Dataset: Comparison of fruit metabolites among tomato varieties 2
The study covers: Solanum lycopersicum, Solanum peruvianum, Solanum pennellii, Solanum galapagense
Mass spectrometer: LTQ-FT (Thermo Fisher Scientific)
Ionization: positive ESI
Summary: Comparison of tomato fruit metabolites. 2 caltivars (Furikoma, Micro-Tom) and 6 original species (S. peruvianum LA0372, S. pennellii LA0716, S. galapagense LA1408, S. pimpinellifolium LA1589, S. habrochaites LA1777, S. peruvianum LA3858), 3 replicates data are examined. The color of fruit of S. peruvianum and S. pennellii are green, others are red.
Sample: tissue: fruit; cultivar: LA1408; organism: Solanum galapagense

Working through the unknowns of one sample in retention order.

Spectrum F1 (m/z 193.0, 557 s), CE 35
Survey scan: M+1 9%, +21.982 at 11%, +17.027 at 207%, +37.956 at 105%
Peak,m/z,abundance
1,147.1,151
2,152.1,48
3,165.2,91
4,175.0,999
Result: Reads as inorganic or metal-containing ion. This scan alone may not settle the call.

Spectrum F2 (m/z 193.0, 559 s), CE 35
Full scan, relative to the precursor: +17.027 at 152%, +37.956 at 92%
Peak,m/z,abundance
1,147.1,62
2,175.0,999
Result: Reads as inorganic or metal-containing ion.

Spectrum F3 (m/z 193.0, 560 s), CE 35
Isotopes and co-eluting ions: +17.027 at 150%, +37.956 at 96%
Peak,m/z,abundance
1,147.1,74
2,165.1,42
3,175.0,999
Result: Reads as inorganic or metal-containing ion. This scan alone may not settle the call.

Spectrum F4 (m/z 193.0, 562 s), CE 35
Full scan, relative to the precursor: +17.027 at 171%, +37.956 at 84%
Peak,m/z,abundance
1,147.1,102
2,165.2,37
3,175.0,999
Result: Reads as inorganic or metal-containing ion. This scan alone may not settle the call.

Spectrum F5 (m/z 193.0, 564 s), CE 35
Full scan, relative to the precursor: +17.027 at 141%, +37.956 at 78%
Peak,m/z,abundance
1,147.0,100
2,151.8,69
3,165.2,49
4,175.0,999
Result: Reads as inorganic or metal-containing ion.

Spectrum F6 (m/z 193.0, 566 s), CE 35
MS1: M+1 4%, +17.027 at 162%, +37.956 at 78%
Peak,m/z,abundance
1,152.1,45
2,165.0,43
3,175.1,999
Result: Reads as inorganic or metal-containing ion. This scan alone may not settle the call.

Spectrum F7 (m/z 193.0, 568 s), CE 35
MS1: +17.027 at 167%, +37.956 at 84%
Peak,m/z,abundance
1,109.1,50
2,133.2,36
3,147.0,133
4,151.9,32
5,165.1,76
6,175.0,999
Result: Reads as inorganic or metal-containing ion. This scan alone may not settle the call.

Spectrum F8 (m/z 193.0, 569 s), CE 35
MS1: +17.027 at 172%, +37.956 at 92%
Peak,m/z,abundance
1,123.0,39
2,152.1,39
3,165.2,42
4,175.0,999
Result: Reads as inorganic or metal-containing ion. This scan alone may not settle the call.

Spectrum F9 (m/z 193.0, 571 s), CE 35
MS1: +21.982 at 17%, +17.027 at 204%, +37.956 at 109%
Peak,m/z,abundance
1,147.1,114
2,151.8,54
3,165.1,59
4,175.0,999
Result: Reads as inorganic or metal-containing ion. This scan alone may not settle the call.

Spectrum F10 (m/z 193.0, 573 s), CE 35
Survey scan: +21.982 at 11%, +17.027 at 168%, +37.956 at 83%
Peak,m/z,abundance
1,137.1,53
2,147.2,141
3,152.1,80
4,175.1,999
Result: Reads as inorganic or metal-containing ion. This scan alone may not settle the call.

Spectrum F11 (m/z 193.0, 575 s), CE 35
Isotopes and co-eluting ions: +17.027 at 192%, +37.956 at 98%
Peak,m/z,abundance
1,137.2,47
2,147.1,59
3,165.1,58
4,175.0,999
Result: Reads as inorganic or metal-containing ion. This scan alone may not settle the call.

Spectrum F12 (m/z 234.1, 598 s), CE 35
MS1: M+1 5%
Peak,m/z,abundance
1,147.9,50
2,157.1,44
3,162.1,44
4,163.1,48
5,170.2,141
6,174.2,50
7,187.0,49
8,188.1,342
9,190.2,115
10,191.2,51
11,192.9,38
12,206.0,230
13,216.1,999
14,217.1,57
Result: Tentative composition C8H12NO7+. Another ion of the same compound would help confirm this.

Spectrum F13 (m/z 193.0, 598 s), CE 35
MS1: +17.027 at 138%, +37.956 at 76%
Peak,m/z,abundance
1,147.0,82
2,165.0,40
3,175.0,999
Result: Ion formula C6H9O7+; adduct and structure open. This scan alone may not settle the call.

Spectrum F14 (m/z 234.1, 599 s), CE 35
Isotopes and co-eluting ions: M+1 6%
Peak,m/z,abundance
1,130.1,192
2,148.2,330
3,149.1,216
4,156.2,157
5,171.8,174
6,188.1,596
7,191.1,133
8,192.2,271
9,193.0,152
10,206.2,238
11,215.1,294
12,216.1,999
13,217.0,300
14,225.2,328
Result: Tentative composition C8H12NO7+. Another ion of the same compound would help confirm this.

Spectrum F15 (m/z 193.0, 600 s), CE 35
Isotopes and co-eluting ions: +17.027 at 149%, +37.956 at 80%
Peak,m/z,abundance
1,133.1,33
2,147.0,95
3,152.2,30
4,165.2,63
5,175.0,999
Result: Ion formula C6H9O7+; adduct and structure open. This scan alone may not settle the call.
